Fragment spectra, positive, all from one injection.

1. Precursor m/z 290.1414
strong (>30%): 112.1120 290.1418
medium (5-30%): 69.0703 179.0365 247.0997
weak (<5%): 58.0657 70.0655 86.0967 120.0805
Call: The ion is C16H21ClN3+. Eluted at 1.4 min.
Candidates, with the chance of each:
  Cletoquine, CC(CCCNCCO)Nc1ccnc2cc(Cl)ccc12 as [M+H-H2O]+ (0.30)
  C=CNCCCC(C)Nc1ccnc2cc(Cl)ccc12 as [M+H]+ (in silico) (0.05)
  none of these (0.65)

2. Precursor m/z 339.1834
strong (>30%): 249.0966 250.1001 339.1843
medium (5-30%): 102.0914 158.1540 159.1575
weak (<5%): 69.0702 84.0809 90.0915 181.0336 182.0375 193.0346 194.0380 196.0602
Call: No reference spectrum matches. No formula scored well. Low-mass fragments fit 158.1540 C9H20NO+, 102.0914 C5H12NO+. Eluted at 1.6 min.

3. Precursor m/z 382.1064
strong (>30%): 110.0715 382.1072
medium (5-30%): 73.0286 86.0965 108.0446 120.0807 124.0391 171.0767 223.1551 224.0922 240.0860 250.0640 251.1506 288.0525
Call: Ion C16H20N3O6S+, likely [M+H]+ of C16H19N3O6S; structure open. Likely class: Benzene and substituted derivatives. This scan alone may not settle the call. Eluted at 1.4 min.
Candidates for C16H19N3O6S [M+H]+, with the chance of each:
  O=S(=O)(Nc1ccccn1)c1ccc(NC2OCC(O)C(O)C2O)cc1 (in silico) (0.20)
  O=S(=O)(Nc1ccccn1)c1ccc(N=CC(O)C(O)C(O)CO)cc1 (0.04)
  none of these (0.76)

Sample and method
Sample origin: Homo sapiens
Mass spectrometer: Q Exactive
Time: 14 days before diet
Clinical group: rheumatoid arthritis
Treatment: Rox diet
Material: feces
Dataset: Pilot Data - Human Rheumatoid arthritis
Tags: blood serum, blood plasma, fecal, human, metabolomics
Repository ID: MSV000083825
